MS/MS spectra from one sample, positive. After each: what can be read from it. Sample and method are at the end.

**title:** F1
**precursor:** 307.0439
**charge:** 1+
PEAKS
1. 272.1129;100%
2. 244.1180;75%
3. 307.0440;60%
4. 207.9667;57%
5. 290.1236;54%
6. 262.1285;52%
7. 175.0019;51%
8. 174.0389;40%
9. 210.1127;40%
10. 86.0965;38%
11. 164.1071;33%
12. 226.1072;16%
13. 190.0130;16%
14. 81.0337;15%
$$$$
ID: Ion formula probably C10H12KN4O5+. This ion alone may not settle the call. Much of the strong signal is not assigned to this ion. Eluted at 0.4 min.

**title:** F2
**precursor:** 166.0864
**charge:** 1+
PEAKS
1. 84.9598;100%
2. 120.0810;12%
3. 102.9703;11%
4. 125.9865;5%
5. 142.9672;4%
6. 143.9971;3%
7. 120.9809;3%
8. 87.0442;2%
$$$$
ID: The ion is C9H12NO2+. Much of the strong signal is not assigned to this ion. Eluted at 0.1 min.

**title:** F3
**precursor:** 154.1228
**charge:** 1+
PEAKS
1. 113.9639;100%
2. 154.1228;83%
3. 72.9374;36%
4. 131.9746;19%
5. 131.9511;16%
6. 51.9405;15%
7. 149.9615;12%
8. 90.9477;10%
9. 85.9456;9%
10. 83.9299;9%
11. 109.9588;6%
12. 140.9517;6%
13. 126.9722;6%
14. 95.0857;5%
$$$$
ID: Reads as inorganic or metal-containing ion. (p = 0.80). Eluted at 0.1 min.

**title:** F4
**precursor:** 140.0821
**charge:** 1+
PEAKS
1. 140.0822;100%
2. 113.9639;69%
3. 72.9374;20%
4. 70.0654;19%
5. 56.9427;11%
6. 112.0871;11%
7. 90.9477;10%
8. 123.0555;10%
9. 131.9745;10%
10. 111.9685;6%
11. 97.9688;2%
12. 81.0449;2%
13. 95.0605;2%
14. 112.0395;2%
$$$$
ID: Ion formula probably C6H10N3O+. May be an in-source fragment. Eluted at 0.4 min.

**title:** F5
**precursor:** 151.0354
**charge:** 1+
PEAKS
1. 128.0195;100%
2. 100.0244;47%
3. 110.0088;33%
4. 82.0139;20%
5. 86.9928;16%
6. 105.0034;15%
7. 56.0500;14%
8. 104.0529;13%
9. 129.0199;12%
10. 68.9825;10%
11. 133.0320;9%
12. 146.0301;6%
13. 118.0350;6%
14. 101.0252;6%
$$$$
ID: Probably not a sample metabolite as such: magnesium adduct ion, MgC5H7N2O2+. (p = 0.79). Eluted at 0.3 min.

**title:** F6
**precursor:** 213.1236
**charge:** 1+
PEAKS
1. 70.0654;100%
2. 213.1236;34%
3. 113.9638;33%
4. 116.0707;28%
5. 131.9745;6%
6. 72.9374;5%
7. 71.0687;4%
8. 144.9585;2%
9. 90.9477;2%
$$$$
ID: C10H17N2O3+; most likely C10H16N2O3 as [M+H]+. No structure assigned. A better scan would help confirm this. (p = 0.88). Eluted at 0.4 min.
Fragment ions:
213.1236: C10H17N2O3+ precursor
116.0707: C5H10NO2+ loss of C5H7NO
70.0654: C4H8N+ loss of C6H9NO3
Candidates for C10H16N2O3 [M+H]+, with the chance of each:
Pro-Pro, O=C(O)C1CCCN1C(=O)C1CCCN1, p=0.29
1-(2-aminopent-4-enoyl)pyrrolidine-2-carboxylic acid, C=CCC(N)C(=O)N1CCCC1C(=O)O, p=0.03
none of these, p=0.68

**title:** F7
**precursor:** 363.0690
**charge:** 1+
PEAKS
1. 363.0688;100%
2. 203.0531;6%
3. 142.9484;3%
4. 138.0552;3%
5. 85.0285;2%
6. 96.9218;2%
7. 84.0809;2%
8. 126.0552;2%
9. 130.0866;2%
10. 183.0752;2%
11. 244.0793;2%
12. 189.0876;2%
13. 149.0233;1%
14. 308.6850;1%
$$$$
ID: By mass alone: 138.0552 C7H8NO2+, 130.0866 C6H12NO2+, 126.0552 C6H8NO2+, 85.0285 C4H5O2+, 84.0809 C5H10N+. Possible markers: 84.0809 (lysine or pipecolate immonium). No confident formula. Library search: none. Eluted at 0.3 min.

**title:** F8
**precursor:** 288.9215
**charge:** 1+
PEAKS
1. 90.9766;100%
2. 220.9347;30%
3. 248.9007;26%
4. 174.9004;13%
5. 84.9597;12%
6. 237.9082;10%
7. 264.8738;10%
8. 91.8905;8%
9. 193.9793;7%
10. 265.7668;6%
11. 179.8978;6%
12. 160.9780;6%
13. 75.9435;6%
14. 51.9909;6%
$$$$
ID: Reads as inorganic or metal-containing ion. (p = 0.80). Eluted at 0.1 min.

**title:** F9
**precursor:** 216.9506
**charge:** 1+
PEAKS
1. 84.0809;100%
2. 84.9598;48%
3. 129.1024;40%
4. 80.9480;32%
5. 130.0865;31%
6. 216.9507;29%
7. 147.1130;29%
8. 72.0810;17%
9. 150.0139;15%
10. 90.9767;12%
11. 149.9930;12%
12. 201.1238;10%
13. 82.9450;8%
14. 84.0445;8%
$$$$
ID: Reads as inorganic or metal-containing ion. A better scan would help confirm this. (p = 0.78). Eluted at 0.2 min.

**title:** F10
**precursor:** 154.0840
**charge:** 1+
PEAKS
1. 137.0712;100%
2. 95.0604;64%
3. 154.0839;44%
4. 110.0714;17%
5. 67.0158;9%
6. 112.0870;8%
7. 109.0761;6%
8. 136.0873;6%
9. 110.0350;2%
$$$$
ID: The ion is C6H13NNaO2+. This ion alone may not settle the call. Much of the strong signal is not assigned to this ion. Eluted at 0.3 min.

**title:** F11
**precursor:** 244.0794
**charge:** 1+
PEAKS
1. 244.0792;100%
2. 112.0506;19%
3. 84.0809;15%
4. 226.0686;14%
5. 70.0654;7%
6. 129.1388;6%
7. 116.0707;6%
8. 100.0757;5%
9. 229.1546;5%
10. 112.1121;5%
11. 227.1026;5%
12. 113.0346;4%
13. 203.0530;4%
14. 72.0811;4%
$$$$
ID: C8H15NNaO6+; most likely C8H15NO6 as [M+Na]+. No structure assigned. (p = 0.84). Eluted at 0.3 min.
Fragment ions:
244.0792: C8H15NNaO6+ precursor
226.0686: C8H13NNaO5+ loss of H2O
203.0530: C6H12NaO6+ loss of C2H3N
116.0707: C5H10NO2+ loss of C3H5NaO4
100.0757: C5H10NO+ loss of C3H5NaO5
84.0809: C5H10N+ loss of C3H5NaO6
72.0811: C4H10N+ loss of C4H5NaO6
70.0654: C4H8N+ loss of C4H7NaO6
Candidates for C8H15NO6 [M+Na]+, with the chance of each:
N-acetylglucosamine, CC(=O)NC1C(O)OC(CO)C(O)C1O, p=0.25
CN(C=O)C1C(O)OC(CO)C(O)C1O, p=0.14
N-Acetyl-D-Mannosamine, CC(=O)NC(C=O)C(O)C(O)C(O)CO, p=0.09
none of these, p=0.52

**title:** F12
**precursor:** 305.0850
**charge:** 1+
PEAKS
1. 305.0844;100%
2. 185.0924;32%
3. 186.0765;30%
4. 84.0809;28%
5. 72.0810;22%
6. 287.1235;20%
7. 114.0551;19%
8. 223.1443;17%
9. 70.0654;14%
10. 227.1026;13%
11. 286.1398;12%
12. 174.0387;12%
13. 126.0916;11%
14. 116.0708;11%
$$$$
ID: By mass alone: 126.0916 C7H12NO+, 116.0708 C5H10NO2+, 114.0551 C5H8NO2+, 84.0809 C5H10N+, 72.0810 C4H10N+, 70.0654 C4H8N+. Possible markers: 84.0809 (lysine or pipecolate immonium), 70.0654 (proline immonium). No confident formula. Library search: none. Eluted at 0.3 min.

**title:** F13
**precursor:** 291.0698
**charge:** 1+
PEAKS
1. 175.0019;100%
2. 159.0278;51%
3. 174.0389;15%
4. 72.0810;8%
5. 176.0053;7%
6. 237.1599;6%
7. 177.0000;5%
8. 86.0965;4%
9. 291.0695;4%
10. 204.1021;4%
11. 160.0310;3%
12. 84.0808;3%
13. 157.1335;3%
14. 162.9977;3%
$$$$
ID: C10H12N4NaO5+; most likely C10H12N4O5 as [M+Na]+. No structure assigned. A better scan would help confirm this. (p = 0.83). Eluted at 0.4 min.
Fragment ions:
291.0695: C10H12N4NaO5+ precursor
174.0389: C4H6N4O4+•
159.0278: C5H4N4NaO+ loss of C5H8O4
72.0810: C4H10N+
Candidates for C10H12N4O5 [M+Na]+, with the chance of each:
O=c1[nH]c(=O)c2ncn(C3CC(O)C(CO)O3)c2[nH]1, p=0.13
xanthosine, O=c1nc(O)c2c(ncn2C2CC(O)C(CO)O2)[nH]1, p=0.04
none of these, p=0.83

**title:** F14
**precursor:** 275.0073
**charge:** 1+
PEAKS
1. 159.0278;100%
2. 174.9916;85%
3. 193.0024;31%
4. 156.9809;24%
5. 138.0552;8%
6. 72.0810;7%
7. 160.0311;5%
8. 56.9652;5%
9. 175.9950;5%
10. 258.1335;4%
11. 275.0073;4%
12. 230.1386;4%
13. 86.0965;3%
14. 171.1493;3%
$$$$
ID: Reads as metal adduct ion. A better scan would help confirm this. (p = 0.71). Eluted at 0.4 min.

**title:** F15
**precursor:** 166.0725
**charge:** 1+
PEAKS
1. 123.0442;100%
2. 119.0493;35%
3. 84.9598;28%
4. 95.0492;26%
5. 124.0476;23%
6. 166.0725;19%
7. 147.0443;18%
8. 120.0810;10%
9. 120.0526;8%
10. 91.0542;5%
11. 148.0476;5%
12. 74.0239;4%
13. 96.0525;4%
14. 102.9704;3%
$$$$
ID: Ion formula probably C6H8N5O+. Eluted at 0.3 min.

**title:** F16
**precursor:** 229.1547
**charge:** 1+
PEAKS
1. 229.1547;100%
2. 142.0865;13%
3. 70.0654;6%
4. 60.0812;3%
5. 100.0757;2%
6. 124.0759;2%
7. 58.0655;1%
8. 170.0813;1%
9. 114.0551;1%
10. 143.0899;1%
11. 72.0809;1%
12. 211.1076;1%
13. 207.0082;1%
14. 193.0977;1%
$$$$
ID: [M]+ of C11H21N2O3, probably Tmap, CC(C(=O)N1CCCC1C(=O)[O-])[N+](C)(C)C. (p = 0.70). Eluted at 0.4 min.
Fragment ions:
229.1547: C11H21N2O3+ precursor
170.0813: C8H12NO3+ loss of C3H9N
142.0865: C7H12NO2+ loss of C4H9NO
124.0759: C7H10NO+ loss of C4H11NO2
114.0551: C5H8NO2+ loss of C6H13NO
100.0757: C5H10NO+ loss of C6H11NO2
72.0809: C4H10N+ loss of C7H11NO3
70.0654: C4H8N+ pyrrolinium (proline/pyrrolidine immonium)
60.0812: C3H10N+ protonated trimethylamine
58.0655: C3H8N+ loss of C8H13NO3
Candidates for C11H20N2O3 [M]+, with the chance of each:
Tmap, CC(C(=O)N1CCCC1C(=O)[O-])[N+](C)(C)C, p=0.70
none of these, p=0.30

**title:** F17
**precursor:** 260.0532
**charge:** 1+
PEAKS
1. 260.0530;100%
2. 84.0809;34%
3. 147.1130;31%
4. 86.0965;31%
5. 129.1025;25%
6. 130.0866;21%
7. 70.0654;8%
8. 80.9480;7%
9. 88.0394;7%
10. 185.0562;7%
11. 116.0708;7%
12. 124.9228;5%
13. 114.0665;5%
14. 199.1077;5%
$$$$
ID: C8H15KNO6+; most likely C8H15NO6 as [M+K]+. No structure assigned. This ion alone may not settle the call. (p = 0.78). Eluted at 0.3 min.
Fragment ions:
260.0530: C8H15KNO6+ precursor
130.0866: C6H12NO2+ loss of C2H3KO4
116.0708: C5H10NO2+ loss of C3H5KO4
88.0394: C3H6NO2+ loss of C5H9KO4
86.0965: C5H12N+ loss of C3H3KO6
84.0809: C5H10N+ loss of C3H5KO6
70.0654: C4H8N+ loss of C4H7KO6

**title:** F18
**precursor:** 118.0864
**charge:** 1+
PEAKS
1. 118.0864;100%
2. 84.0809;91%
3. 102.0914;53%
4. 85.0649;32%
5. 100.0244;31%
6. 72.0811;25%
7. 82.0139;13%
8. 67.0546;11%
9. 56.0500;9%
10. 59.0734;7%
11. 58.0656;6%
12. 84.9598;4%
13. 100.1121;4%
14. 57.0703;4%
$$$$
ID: The ion is C5H12NO2+. Eluted at 0.2 min.

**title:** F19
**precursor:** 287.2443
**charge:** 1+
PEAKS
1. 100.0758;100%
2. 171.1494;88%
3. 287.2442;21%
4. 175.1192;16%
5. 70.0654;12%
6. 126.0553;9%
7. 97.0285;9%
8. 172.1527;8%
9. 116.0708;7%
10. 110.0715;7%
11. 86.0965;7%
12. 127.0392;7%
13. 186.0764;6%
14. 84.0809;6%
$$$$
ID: Tentatively N1,N12-Diacetylspermine, CC(=O)NCCCNCCCCNCCCNC(C)=O (C14H30N4O2, [M+H]+). (p = 0.70). Eluted at 0.3 min.
Fragment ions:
287.2442: C14H31N4O2+ precursor
175.1192: C6H15N4O2+ loss of C8H16
171.1494: C9H19N2O+ loss of C5H12N2O
126.0553: C6H8NO2+ loss of C8H23N3
116.0708: C5H10NO2+ loss of C9H21N3
110.0715: C5H8N3+ loss of C9H23NO2
100.0758: C5H10NO+ loss of C9H21N3O
97.0285: C5H5O2+ loss of C9H26N4
86.0965: C5H12N+
84.0809: C5H10N+
70.0654: C4H8N+
Candidates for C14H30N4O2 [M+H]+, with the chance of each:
N1,N12-Diacetylspermine, CC(=O)NCCCNCCCCNCCCNC(C)=O, p=0.70
none of these, p=0.30

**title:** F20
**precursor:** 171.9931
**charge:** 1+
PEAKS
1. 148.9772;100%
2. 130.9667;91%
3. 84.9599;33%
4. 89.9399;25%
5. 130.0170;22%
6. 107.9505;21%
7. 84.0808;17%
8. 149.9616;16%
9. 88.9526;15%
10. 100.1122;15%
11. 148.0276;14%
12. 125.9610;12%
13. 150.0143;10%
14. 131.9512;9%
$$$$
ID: Reads as inorganic or metal-containing ion. (p = 0.80). Eluted at 0.2 min.

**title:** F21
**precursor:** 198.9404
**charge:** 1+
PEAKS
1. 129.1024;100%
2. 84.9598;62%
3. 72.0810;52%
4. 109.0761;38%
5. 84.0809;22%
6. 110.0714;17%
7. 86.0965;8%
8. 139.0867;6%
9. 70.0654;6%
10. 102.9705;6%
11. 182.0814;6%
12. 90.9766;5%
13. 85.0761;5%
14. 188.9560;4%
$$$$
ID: No confident formula. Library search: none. Eluted at 0.2 min.

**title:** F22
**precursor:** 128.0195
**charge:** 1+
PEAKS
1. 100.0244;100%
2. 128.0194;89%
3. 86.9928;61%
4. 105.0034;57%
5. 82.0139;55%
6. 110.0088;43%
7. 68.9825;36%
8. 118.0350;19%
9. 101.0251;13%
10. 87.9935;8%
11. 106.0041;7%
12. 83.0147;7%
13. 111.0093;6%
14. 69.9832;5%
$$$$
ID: Probably not a sample metabolite as such: magnesium adduct ion, MgC3H6NO3+. (p = 0.73). Eluted at 0.2 min.

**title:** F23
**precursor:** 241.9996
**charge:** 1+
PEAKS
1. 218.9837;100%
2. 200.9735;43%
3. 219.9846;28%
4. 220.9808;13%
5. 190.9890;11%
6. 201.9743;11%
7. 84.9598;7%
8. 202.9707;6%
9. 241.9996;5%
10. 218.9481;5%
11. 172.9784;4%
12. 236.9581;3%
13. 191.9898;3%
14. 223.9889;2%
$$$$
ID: Reads as inorganic or metal-containing ion. (p = 0.80). Eluted at 0.2 min.

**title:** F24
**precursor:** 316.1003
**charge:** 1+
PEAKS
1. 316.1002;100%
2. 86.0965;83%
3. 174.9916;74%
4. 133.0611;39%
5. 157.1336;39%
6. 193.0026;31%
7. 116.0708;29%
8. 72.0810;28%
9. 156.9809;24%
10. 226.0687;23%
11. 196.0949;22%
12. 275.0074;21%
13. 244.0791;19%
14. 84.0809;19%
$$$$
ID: Ion formula probably C11H19NNaO8+. Eluted at 0.4 min.

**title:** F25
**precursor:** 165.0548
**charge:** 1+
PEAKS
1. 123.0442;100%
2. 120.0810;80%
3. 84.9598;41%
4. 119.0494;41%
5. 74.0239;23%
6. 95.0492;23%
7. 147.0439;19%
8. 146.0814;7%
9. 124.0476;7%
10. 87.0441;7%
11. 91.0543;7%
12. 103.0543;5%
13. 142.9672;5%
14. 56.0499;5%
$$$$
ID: Neutral losses: H2O to 147.0439, C2H2O to 123.0442, CH2O2 to 119.0494. By mass alone: 123.0442 C7H7O2+, 103.0543 C8H7+, 95.0492 C6H7O+, 91.0543 C7H7+, 87.0441 C4H7O2+. No confident formula. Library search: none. Eluted at 0.4 min.

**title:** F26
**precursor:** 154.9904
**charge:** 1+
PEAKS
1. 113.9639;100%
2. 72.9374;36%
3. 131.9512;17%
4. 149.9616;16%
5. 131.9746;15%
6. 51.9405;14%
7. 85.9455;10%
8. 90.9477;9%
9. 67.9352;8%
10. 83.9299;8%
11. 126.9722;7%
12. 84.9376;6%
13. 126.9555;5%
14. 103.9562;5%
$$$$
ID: Reads as inorganic or metal-containing ion. (p = 0.80). Eluted at 0.1 min.

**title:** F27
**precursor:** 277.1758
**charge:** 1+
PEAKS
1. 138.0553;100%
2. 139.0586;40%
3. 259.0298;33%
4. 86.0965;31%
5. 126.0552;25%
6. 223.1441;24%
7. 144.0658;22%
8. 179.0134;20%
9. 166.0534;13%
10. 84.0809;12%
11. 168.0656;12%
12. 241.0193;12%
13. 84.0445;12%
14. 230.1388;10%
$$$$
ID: C12H25N2O5+; most likely C12H24N2O5 as [M+H]+. No structure assigned. A better scan would help confirm this. (p = 0.75). Eluted at 0.3 min.
Fragment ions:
230.1388: C11H20NO4+ loss of CH5NO
223.1441: C12H19N2O2+ loss of 3 H2O
144.0658: C6H10NO3+ loss of C6H15NO2
138.0553: C7H8NO2+ loss of C5H17NO3
126.0552: C6H8NO2+ loss of C6H17NO3
86.0965: C5H12N+ loss of C7H13NO5
84.0809: C5H10N+ loss of C7H15NO5
84.0445: C4H6NO+ loss of C8H19NO4
Candidates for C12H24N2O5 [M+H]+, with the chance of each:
CC(=O)NCCCCCNCC(=O)C(O)C(O)CO (in silico), p=0.10
none of these, p=0.90

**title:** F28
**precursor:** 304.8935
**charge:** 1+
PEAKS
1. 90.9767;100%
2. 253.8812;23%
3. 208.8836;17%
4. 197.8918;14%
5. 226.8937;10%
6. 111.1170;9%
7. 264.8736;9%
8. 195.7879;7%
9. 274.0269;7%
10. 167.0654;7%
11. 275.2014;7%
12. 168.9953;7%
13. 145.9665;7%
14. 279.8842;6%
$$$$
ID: Reads as inorganic or metal-containing ion. (p = 0.80). Eluted at 0.1 min.

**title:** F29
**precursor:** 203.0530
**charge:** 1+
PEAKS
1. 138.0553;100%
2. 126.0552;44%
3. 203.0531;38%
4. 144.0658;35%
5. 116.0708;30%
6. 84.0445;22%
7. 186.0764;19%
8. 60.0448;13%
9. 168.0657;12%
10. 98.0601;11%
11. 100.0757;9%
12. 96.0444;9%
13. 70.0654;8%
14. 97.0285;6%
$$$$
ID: The ion is C6H12NaO6+. May be an in-source fragment. Much of the strong signal is not assigned to this ion. Eluted at 0.3 min.

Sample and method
Species: Homo sapiens
Acquired on: Q Exactive
Study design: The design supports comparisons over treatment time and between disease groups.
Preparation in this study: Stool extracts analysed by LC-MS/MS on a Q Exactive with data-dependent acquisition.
Material: feces
Clinical group: ulcerative colitis
Time: week 2
Dataset: Untargeted Metabolomics Samples UCSD
Repository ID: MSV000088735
